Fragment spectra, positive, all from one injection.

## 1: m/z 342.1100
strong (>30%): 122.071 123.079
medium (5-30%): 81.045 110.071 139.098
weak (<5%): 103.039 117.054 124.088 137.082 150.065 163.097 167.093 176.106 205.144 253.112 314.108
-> By mass alone: 139.098 C6H11N4+, 122.071 C6H8N3+, 110.071 C5H8N3+, 81.045 C4H5N2+. No formula scored well. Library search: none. Eluted at 3.5 min.

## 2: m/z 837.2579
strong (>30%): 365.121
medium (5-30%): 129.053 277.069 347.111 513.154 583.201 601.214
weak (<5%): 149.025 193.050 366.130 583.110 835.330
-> C40H46NaO18+; most likely C40H46O18 as [M+Na]+. No structure assigned. Confidence 0.90. Eluted at 14.7 min.
Annotated peaks: 601.214 C27H37O15+ | 513.154 C30H25O8+ | 365.121 C16H22NaO8+ | 347.111 C16H20NaO7+ | 277.069 C12H14NaO6+ | 129.053 C4H10NaO3+
Ranked candidates for C40H46O18 [M+Na]+: O=C(OCCOCCO)c1ccccc1C(=O)OCCOCCOC(=O)c1ccccc1C(=O)OCCOCCOC(=O)c1ccccc1C(=O)OCCOCCO (in silico) 0.14 | COCC(O)COC(=O)c1ccccc1C(=O)OCCOCCOC(=O)c1ccccc1C(=O)OCCOCCOC(=O)c1ccccc1C(=O)OCC(O)COC (in silico) 0.04 | not listed 0.82

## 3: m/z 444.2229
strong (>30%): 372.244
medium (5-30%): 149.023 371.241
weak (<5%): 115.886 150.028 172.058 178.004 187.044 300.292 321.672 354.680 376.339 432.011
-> Tentative composition C21H34NO9+. Another ion of the same compound would help confirm this. Some main peaks are unassigned, so the spectrum may be mixed. Eluted at 15.1 min.

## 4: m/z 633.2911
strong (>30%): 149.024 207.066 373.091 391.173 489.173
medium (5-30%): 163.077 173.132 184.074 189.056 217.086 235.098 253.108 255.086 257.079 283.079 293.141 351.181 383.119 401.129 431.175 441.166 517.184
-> Tentative composition C33H45O12+. Confidence 0.55. Eluted at 18.1 min.
Annotated peaks: 383.119 C14H23O12+ | 373.091 C19H17O8+ | 351.181 C19H27O6+ | 255.086 C12H15O6+ | 253.108 C13H17O5+ | 217.086 C13H13O3+ | 207.066 C11H11O4+ | 184.074 C9H12O4+• | 173.132 C13H17+ | 149.024 C8H5O3+

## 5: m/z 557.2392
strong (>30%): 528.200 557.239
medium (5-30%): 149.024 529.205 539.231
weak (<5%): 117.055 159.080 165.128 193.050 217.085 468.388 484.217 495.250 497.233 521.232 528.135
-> Candidate ion formulas, none certain: C30H37O10+, score 0.90. If right, neutral C30H36O10, [M+H]+. Under C30H37O10+: peaks explained: 217.085 C13H13O3+, 149.024 C8H5O3+, 117.055 C5H9O3+. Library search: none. Eluted at 18.9 min.

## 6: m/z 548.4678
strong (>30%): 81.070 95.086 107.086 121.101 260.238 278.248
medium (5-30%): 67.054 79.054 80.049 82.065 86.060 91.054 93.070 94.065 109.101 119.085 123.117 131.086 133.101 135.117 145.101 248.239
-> Tentatively the lipid Cer 34:4;O3 (C34H61NO4, [M+H]+). Confidence 0.73. Eluted at 19.7 min.
Annotated peaks: 278.248 C18H32NO+ | 260.238 C18H30N+ | 145.101 C11H13+ | 135.117 C10H15+ | 133.101 C10H13+ | 131.086 C10H11+ | 123.117 C9H15+ | 121.101 C9H13+ | 119.085 C9H11+ | 109.101 C8H13+ | 107.086 C8H11+ | 95.086 C7H11+ | 94.065 C6H8N+ | 93.070 C7H9+ | 91.054 C7H7+ | 86.060 C4H8NO+ | 82.065 C5H8N+ | 81.070 C6H9+ | 80.049 C5H6N+ | 79.054 C6H7+ | 67.054 C5H7+

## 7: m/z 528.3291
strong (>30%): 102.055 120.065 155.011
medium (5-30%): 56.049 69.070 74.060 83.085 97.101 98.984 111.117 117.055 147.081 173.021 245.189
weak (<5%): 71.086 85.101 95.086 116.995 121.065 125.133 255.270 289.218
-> By mass alone: 120.065 C4H10NO3+, 117.055 C5H9O3+, 111.117 C8H15+, 102.055 C4H8NO2+, 97.101 C7H13+, 83.085 C6H11+, 74.060 C3H8NO+, 69.070 C5H9+, 56.049 C3H6N+. Candidate ion formulas, none certain: C24H51NO9P+, score 0.32. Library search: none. Eluted at 20.0 min.

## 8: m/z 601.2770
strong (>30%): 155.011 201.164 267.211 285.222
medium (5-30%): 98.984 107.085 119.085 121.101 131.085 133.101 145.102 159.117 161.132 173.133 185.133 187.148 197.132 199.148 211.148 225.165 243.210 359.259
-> Tentative composition C29H46O11P+. Confidence 0.68. Eluted at 20.7 min.
Annotated peaks: 359.259 C23H35O3+ | 285.222 C20H29O+ | 267.211 C20H27+ | 225.165 C17H21+ | 211.148 C16H19+ | 201.164 C15H21+ | 199.148 C15H19+ | 197.132 C15H17+ | 187.148 C14H19+ | 185.133 C14H17+ | 173.133 C13H17+ | 161.132 C12H17+ | 159.117 C12H15+ | 155.011 C3H8O5P+ | 145.102 C11H13+ | 133.101 C10H13+ | 131.085 C10H11+ | 121.101 C9H13+ | 119.085 C9H11+ | 107.085 C8H11+ | 98.984 H4O4P+

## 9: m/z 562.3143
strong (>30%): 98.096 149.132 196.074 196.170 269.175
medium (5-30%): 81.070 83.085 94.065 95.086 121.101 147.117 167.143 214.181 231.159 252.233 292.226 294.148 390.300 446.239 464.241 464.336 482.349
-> Precursor loses HPO3 to 482.349. Candidate ion formulas, none certain: C27H49NO9P+, score 0.76. If right, neutral C27H48NO9P, [M+H]+. Under C27H49NO9P+: main product ions: 482.349 C27H48NO6+, 464.336 C27H46NO5+, 464.241 C21H39NO8P+, 390.300 C24H40NO3+, 294.148 C19H20NO2+, 292.226 C18H30NO2+, 269.175 C15H25O4+, 252.233 C16H30NO+, 231.159 C12H23O4+, 196.170 C12H22NO+, 196.074 C6H15NO4P+, 167.143 C11H19O+, 149.132 C11H17+, 147.117 C11H15+, 121.101 C9H13+, 98.096 C6H12N+, 95.086 C7H11+, 94.065 C6H8N+, 83.085 C6H11+, 81.070 C6H9+. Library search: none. Eluted at 20.9 min.

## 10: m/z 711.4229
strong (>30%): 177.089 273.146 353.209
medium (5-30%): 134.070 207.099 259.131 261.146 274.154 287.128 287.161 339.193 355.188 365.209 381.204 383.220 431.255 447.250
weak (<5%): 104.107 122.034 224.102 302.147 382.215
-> Candidate ion formulas, none certain: C43H60NaO7+, score 0.16. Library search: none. Eluted at 21.0 min.

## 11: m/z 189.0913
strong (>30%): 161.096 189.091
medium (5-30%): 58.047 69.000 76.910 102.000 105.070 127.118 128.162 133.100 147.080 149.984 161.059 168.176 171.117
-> Tentative composition C12H13O2+. The call may need more than this one scan. Confidence 0.83. Eluted at 25.0 min.
Annotated peaks: 189.091 precursor | 161.096 C11H13O+ loss of CO | 161.059 C10H9O2+ loss of C2H4 | 147.080 C10H11O+ loss of C2H2O | 133.100 C10H13+ loss of C2O2 | 105.070 C8H9+ loss of C4H4O2

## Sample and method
Source given for the study: environmental samples
Acquired on: Q Exactive
Preparation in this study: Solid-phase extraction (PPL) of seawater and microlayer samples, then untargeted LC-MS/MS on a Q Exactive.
This injection: material: total organic matter; setting: seaspray mesocosm; extract: solid-phase extraction (PPL)
Dataset: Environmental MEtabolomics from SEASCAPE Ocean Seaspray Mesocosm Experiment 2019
